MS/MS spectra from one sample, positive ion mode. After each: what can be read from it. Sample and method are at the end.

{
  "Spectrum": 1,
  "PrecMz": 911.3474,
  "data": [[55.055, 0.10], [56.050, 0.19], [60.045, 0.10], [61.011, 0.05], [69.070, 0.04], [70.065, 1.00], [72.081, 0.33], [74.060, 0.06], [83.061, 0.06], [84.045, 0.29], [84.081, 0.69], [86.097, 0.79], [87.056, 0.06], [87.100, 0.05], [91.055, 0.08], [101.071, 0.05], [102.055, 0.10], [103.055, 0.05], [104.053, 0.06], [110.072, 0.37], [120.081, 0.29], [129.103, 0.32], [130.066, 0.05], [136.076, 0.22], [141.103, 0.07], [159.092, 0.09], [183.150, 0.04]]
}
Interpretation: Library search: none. No formula scored well. Small ions: 86.097 C5H12N+, 84.081 C5H10N+, 70.065 C4H8N+. Often a marker: 86.097 (leucine or isoleucine immonium), 84.081 (lysine or pipecolate immonium), 70.065 (proline immonium); isomers are possible. Elutes at 318 s.

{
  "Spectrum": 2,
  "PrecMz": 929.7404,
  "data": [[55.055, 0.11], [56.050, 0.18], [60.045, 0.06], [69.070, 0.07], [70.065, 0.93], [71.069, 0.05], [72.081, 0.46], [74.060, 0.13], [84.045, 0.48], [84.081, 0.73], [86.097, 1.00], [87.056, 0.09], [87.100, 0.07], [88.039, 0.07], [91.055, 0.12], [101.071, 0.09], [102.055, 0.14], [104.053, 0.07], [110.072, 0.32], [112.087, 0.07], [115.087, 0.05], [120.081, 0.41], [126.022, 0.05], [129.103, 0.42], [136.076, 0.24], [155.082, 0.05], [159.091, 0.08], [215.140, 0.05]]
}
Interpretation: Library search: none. No formula scored well. Small ions: 86.097 C5H12N+, 84.081 C5H10N+, 70.065 C4H8N+. Often a marker: 86.097 (leucine or isoleucine immonium), 84.081 (lysine or pipecolate immonium), 70.065 (proline immonium); isomers are possible. Elutes at 320 s.

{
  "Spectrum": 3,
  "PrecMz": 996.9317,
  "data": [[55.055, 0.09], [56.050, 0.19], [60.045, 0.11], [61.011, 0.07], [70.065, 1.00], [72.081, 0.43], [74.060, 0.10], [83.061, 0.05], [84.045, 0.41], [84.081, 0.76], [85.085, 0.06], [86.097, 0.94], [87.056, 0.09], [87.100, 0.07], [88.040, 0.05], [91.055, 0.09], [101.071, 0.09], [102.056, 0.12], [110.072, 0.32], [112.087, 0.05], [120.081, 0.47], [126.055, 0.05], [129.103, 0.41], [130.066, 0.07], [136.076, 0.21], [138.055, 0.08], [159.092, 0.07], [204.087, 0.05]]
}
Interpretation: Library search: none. No formula scored well. Small ions: 86.097 C5H12N+, 84.081 C5H10N+, 70.065 C4H8N+. Often a marker: 86.097 (leucine or isoleucine immonium), 84.081 (lysine or pipecolate immonium), 70.065 (proline immonium); isomers are possible. Elutes at 320 s.

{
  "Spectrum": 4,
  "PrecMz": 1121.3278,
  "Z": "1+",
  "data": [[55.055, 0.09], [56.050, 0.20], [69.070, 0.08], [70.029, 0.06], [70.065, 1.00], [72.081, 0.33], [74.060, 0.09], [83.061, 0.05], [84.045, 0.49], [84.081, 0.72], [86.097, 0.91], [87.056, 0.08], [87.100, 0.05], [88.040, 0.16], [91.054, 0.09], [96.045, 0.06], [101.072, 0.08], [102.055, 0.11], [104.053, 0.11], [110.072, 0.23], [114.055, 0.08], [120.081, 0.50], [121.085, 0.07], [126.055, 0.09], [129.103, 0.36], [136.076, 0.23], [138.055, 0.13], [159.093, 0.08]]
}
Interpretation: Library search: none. No formula scored well. Small ions: 86.097 C5H12N+, 84.081 C5H10N+, 70.065 C4H8N+. Often a marker: 86.097 (leucine or isoleucine immonium), 84.081 (lysine or pipecolate immonium), 70.065 (proline immonium); isomers are possible. Elutes at 325 s.

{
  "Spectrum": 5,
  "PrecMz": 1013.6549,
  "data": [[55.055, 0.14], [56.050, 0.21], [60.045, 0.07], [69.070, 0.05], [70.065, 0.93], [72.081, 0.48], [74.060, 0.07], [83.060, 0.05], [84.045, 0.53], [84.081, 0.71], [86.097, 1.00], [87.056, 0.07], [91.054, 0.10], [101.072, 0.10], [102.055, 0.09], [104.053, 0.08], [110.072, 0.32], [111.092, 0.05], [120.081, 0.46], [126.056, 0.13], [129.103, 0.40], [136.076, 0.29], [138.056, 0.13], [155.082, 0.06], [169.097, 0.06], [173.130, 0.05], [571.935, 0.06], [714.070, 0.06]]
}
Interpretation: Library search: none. No formula scored well. Small ions: 86.097 C5H12N+, 84.081 C5H10N+, 70.065 C4H8N+. Often a marker: 86.097 (leucine or isoleucine immonium), 84.081 (lysine or pipecolate immonium), 70.065 (proline immonium); isomers are possible. Elutes at 327 s.

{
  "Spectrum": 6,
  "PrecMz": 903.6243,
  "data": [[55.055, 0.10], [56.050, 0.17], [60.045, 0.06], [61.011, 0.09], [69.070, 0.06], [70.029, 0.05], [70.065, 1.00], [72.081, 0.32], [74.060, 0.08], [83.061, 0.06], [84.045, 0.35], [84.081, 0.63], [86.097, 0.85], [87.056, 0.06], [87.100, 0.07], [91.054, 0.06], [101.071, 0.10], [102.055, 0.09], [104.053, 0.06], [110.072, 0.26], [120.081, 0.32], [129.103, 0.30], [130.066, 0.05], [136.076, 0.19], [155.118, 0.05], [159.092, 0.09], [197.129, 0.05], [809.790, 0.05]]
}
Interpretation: Ion formula probably C48H83N6O10+. Another ion of the same compound would help confirm this. Confidence 0.60. Elutes at 329 s.

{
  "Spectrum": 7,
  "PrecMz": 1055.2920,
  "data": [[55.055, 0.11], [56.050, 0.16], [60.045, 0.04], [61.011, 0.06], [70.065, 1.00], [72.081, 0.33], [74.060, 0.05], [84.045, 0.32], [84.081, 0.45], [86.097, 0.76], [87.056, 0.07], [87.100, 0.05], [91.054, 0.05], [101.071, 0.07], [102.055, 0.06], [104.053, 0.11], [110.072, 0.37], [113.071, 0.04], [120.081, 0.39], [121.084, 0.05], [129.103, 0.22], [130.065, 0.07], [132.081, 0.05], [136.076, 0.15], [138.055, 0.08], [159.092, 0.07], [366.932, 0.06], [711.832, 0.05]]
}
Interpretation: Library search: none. No formula scored well. Small ions: 86.097 C5H12N+, 84.081 C5H10N+, 70.065 C4H8N+. Often a marker: 86.097 (leucine or isoleucine immonium), 84.081 (lysine or pipecolate immonium), 70.065 (proline immonium); isomers are possible. Elutes at 332 s.

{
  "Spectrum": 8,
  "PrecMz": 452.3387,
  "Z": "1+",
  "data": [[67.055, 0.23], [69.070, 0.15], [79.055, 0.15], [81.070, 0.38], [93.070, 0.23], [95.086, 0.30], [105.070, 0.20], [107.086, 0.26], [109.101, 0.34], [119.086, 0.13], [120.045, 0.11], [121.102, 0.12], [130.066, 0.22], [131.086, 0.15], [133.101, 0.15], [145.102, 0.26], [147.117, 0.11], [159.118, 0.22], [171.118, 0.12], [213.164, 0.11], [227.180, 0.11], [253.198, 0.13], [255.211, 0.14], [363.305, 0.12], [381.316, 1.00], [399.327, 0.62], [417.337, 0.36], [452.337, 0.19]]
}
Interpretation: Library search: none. No formula scored well. Small ions: 109.101 C8H13+, 95.086 C7H11+, 81.070 C6H9+. Elutes at 348 s.

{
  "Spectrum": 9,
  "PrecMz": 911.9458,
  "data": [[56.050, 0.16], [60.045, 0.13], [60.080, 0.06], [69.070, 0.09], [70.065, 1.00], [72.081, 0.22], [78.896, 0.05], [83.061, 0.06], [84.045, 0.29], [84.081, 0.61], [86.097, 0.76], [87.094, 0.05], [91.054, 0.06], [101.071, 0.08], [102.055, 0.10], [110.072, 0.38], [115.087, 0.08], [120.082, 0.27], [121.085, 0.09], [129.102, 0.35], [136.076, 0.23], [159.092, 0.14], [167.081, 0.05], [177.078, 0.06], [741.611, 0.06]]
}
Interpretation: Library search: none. No formula scored well. Small ions: 86.097 C5H12N+, 84.081 C5H10N+, 70.065 C4H8N+. Often a marker: 86.097 (leucine or isoleucine immonium), 84.081 (lysine or pipecolate immonium), 70.065 (proline immonium); isomers are possible. Elutes at 357 s.

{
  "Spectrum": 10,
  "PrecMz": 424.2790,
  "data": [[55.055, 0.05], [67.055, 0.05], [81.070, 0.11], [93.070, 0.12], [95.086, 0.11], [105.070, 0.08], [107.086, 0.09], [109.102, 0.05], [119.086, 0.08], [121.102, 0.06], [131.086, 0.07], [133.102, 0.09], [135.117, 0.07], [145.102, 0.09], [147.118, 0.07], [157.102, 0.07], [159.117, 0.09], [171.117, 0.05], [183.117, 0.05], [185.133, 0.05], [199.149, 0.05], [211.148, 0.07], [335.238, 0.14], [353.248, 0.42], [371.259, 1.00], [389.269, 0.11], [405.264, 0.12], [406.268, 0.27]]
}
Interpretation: The ion is C24H39O6+. The selected precursor is its M+1 isotope peak. Elutes at 370 s.

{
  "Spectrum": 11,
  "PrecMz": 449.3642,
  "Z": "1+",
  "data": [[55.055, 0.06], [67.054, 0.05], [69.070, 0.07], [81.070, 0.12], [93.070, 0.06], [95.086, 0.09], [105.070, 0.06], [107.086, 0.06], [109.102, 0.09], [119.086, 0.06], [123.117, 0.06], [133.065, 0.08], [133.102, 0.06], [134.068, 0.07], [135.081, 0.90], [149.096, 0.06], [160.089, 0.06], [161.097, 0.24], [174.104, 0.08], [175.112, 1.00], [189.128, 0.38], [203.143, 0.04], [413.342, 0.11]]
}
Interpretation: Ion formula probably C28H49O4+. Class: Prenol lipids. Confidence 0.90. Elutes at 390 s.

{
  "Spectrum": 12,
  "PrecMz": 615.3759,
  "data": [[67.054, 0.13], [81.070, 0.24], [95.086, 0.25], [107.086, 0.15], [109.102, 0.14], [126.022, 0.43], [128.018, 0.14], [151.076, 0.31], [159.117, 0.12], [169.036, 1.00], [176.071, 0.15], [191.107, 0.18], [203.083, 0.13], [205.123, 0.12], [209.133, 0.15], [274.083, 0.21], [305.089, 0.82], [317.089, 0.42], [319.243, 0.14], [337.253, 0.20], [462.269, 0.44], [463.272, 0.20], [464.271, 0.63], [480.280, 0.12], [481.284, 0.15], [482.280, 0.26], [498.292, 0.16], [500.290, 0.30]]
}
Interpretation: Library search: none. No formula scored well. Small ions: 107.086 C8H11+, 95.086 C7H11+, 81.070 C6H9+. Elutes at 418 s.

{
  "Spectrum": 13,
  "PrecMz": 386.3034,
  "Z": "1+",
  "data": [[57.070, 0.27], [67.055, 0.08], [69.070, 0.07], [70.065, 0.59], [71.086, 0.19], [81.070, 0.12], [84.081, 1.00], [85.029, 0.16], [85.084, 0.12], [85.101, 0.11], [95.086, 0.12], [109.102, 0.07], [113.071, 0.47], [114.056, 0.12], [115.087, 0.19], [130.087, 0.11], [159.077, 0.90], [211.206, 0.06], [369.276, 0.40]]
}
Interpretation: Peaks explained: 159.077 C6H11N2O3+, 84.081 C5H10N+. [M+H]+ of C20H39N3O4; a weak lead is Citrulline-C14:0, CCCCCCCCCCCCCC(=O)NC(CCCNC(N)=O)C(=O)O or something close to it. The candidate was generated in silico. Confidence 0.78. Elutes at 427 s.
Structure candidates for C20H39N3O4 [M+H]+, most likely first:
  Citrulline-C14:0, CCCCCCCCCCCCCC(=O)NC(CCCNC(N)=O)C(=O)O (in silico): 0.78
  other: 0.22

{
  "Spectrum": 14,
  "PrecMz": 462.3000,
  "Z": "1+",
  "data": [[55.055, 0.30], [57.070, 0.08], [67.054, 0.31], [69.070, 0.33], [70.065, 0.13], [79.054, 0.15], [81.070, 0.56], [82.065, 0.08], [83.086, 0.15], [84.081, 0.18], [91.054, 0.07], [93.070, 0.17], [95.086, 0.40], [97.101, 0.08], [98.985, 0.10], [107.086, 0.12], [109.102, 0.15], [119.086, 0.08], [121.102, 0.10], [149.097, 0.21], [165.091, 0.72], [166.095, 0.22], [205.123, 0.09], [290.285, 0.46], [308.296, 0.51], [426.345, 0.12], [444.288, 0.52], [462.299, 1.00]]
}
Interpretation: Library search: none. Formula candidates: C23H45NO6P+ (92% of fragment height); C25H40N3O5+ (93% of fragment height). The first would be C23H44NO6P as [M+H]+. Losses from the precursor: H2O to 444.288. Small ions: 95.086 C7H11+, 81.070 C6H9+, 69.070 C5H9+. Elutes at 446 s.

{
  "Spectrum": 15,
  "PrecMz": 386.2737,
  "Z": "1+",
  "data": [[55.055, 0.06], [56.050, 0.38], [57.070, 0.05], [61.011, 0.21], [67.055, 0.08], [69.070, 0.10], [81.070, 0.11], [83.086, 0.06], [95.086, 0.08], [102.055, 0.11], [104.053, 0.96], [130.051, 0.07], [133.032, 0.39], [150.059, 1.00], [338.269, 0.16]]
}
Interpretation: Fragment formulas: 150.059 C5H12NO2S+, 133.032 C5H9O2S+, 104.053 C4H10NS+, 56.050 C3H6N+. Probably FA 16:1 amide of methionine, C21H39NO3S, as [M+H]+. Confidence 0.78. Elutes at 494 s.

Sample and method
Source: Mus musculus
Acquired on: Q Exactive
Project: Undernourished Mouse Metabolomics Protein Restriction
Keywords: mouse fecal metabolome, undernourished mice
